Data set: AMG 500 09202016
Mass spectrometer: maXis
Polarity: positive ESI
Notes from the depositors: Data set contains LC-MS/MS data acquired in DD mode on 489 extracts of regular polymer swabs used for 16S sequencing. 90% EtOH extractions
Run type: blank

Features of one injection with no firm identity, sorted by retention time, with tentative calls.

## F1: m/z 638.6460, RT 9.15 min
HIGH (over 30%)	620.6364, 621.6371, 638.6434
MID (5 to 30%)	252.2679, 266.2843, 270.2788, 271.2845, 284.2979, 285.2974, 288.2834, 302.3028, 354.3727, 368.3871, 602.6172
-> Likely the lipid Cer 41:0;O2 (C41H83NO3, [M+H]+). A better scan would help confirm this.
Assigned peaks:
- m/z 638.6434 C41H84NO3+ precursor
- m/z 620.6364 C41H82NO2+ loss of H2O
- m/z 368.3871 C24H50NO+
- m/z 354.3727 C23H48NO+
- m/z 270.2788 C17H36NO+
- m/z 266.2843 C18H36N+
- m/z 252.2679 C17H34N+

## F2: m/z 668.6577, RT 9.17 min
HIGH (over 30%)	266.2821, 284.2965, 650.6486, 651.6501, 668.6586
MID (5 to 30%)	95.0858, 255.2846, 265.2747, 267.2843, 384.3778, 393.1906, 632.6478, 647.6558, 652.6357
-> The ion is C42H86NO4+.

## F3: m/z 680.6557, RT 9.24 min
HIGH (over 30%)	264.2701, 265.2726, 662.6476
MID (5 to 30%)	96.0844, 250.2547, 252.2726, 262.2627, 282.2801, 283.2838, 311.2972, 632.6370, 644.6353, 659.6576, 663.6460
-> Losses from the precursor: H2O to 662.6476.

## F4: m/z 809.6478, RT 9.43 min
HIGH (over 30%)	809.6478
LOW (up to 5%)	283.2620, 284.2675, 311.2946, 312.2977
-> [M+Na]+ of C46H90O9; a weak lead is CCCCCCCCCCCCCCCCCC(=O)OCCOCCOCCOCCOCCOCCOC(=O)CCCCCCCCCCCCCCC or something close to it. This ion alone may not settle the call.
Assigned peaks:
- m/z 809.6478 C46H90NaO9+ precursor
- m/z 311.2946 C20H39O2+
- m/z 283.2620 C18H35O2+

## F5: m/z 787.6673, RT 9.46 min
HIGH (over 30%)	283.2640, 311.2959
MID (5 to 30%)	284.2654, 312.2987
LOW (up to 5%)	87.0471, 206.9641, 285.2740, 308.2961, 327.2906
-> [M+H]+ of C46H90O9; a weak lead is CCCCCCCCCCCCCCCCCC(=O)OCCOCCOCCOCCOCCOCCOC(=O)CCCCCCCCCCCCCCC or something close to it.
Structure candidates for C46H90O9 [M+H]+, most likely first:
- CCCCCCCCCCCCCCCCCC(=O)OCCOCCOCCOCCOCCOCCOC(=O)CCCCCCCCCCCCCCC 65%
- none of these 35%
Assigned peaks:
- m/z 311.2959 C20H39O2+
- m/z 283.2640 C18H35O2+

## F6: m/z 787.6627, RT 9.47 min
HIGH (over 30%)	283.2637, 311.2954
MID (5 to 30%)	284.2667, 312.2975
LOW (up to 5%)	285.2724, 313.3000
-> [M+H]+ of C46H90O9; a weak lead is CCCCCCCCCCCCCCCCCC(=O)OCCOCCOCCOCCOCCOCCOC(=O)CCCCCCCCCCCCCCC or something close to it.
Structure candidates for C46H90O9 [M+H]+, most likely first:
- CCCCCCCCCCCCCCCCCC(=O)OCCOCCOCCOCCOCCOCCOC(=O)CCCCCCCCCCCCCCC 65%
- none of these 35%
Assigned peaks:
- m/z 311.2954 C20H39O2+
- m/z 283.2637 C18H35O2+

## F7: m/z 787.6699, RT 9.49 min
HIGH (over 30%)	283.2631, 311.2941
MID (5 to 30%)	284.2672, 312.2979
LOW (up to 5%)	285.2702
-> [M+H]+ of C46H90O9; a weak lead is CCCCCCCCCCCCCCCCCC(=O)OCCOCCOCCOCCOCCOCCOC(=O)CCCCCCCCCCCCCCC or something close to it.
Structure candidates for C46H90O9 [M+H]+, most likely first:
- CCCCCCCCCCCCCCCCCC(=O)OCCOCCOCCOCCOCCOCCOC(=O)CCCCCCCCCCCCCCC 65%
- none of these 35%
Assigned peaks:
- m/z 311.2941 C20H39O2+
- m/z 283.2631 C18H35O2+

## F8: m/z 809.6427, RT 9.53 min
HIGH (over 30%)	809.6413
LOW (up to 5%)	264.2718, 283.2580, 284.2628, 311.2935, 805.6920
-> Best ion formula, uncertain: C46H90NaO9+. This ion alone may not settle the call.

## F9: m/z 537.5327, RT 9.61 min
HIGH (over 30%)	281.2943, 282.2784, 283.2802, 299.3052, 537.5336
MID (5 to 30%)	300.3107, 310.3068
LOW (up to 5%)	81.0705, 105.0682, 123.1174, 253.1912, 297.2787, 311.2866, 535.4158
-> [M+H]+ of C34H68N2O2; a weak lead is N-[2-(hexadecanoylamino)ethyl]hexadecanamide, CCCCCCCCCCCCCCCC(=O)NCCNC(=O)CCCCCCCCCCCCCCC or something close to it. Class: Fatty Acyls.
Structure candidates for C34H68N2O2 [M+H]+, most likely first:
- N-[2-(hexadecanoylamino)ethyl]hexadecanamide, CCCCCCCCCCCCCCCC(=O)NCCNC(=O)CCCCCCCCCCCCCCC 66%
- none of these 34%
Assigned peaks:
- m/z 537.5336 C34H69N2O2+ precursor
- m/z 299.3052 C18H39N2O+
- m/z 282.2784 C18H36NO+
- m/z 281.2943 C18H37N2+

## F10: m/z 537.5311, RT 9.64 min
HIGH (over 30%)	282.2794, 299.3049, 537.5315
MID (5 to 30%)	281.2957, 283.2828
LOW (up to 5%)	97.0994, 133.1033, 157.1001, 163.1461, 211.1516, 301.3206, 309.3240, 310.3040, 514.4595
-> [M+H]+ of C34H68N2O2; a weak lead is N-[2-(hexadecanoylamino)ethyl]hexadecanamide, CCCCCCCCCCCCCCCC(=O)NCCNC(=O)CCCCCCCCCCCCCCC or something close to it. Class: Fatty Acyls.
Structure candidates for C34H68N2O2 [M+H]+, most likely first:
- N-[2-(hexadecanoylamino)ethyl]hexadecanamide, CCCCCCCCCCCCCCCC(=O)NCCNC(=O)CCCCCCCCCCCCCCC 65%
- none of these 35%
Assigned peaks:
- m/z 537.5315 C34H69N2O2+ precursor
- m/z 299.3049 C18H39N2O+
- m/z 282.2794 C18H36NO+
- m/z 281.2957 C18H37N2+

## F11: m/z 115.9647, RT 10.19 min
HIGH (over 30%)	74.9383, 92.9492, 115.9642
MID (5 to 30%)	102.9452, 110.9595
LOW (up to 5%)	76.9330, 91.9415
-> Likely inorganic or metal-containing ion.

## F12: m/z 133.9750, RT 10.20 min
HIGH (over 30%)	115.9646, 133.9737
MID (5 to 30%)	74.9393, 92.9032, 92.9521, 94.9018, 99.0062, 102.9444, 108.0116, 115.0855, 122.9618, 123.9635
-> Likely inorganic or metal-containing ion.

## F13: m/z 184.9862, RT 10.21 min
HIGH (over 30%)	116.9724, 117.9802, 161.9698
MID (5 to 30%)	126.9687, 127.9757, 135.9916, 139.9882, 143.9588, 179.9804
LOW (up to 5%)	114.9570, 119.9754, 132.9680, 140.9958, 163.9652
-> Likely inorganic or metal-containing ion.

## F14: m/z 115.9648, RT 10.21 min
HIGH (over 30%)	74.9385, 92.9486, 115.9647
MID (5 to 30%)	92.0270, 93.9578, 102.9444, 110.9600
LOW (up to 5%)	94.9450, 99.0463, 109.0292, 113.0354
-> Likely inorganic or metal-containing ion.

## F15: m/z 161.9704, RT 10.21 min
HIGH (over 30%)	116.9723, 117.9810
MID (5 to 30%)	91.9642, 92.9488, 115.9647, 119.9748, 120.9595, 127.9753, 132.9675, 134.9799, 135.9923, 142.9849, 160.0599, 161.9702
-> Likely inorganic or metal-containing ion.

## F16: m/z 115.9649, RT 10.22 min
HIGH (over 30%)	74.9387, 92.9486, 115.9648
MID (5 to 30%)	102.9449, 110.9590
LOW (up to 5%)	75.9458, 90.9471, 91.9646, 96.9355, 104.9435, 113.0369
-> Likely inorganic or metal-containing ion.

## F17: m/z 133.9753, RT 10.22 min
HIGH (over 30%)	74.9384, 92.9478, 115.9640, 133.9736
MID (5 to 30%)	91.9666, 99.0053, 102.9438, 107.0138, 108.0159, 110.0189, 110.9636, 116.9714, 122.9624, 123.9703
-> Likely inorganic or metal-containing ion.

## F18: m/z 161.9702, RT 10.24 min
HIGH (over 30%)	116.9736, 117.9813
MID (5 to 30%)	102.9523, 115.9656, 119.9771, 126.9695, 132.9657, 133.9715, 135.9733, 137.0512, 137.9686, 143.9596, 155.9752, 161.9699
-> Likely inorganic or metal-containing ion.

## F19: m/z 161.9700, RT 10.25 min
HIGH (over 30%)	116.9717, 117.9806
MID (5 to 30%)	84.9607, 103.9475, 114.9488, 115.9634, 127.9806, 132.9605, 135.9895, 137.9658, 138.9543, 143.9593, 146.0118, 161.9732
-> Likely inorganic or metal-containing ion.

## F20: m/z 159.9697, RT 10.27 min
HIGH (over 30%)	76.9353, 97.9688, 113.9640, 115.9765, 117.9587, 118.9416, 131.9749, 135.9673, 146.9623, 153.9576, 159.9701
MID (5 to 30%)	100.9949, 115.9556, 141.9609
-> Likely inorganic or metal-containing ion.

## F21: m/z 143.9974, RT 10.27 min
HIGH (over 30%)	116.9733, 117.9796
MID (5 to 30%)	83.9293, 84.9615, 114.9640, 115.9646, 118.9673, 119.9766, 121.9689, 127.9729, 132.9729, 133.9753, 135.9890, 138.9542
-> Likely inorganic or metal-containing ion.

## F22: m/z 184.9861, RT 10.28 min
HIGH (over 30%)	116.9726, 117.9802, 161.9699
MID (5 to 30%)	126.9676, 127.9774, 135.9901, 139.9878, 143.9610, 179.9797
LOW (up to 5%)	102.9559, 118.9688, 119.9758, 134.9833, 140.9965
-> Likely inorganic or metal-containing ion.

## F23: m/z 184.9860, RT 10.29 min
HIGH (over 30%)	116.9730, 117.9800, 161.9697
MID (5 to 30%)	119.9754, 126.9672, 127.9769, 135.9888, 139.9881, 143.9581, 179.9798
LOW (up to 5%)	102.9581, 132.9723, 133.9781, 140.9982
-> Likely inorganic or metal-containing ion.

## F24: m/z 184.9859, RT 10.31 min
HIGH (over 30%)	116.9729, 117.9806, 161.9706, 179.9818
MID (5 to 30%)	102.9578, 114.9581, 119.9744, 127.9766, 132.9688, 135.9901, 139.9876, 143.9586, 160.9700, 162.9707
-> Likely inorganic or metal-containing ion.

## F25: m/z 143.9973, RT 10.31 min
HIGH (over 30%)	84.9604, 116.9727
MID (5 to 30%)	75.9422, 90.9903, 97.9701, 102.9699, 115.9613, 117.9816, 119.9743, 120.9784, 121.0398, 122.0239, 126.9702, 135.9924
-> Likely inorganic or metal-containing ion. A better scan would help confirm this.

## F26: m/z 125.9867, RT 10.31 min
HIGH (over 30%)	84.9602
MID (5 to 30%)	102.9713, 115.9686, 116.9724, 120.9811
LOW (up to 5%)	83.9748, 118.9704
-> Likely inorganic or metal-containing ion.

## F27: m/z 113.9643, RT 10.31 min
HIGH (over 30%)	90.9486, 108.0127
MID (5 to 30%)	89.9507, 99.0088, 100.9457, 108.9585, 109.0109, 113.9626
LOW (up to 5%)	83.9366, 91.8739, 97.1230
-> Reads as iron adduct ion (FeC2H4NO+).

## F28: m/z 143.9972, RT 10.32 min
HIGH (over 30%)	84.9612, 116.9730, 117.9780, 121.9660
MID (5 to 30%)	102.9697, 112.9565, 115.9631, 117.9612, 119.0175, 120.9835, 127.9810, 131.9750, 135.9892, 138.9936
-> Likely inorganic or metal-containing ion.

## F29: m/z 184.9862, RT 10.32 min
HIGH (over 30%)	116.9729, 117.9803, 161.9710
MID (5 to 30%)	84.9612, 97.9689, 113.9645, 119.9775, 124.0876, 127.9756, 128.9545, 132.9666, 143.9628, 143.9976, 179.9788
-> Likely inorganic or metal-containing ion.
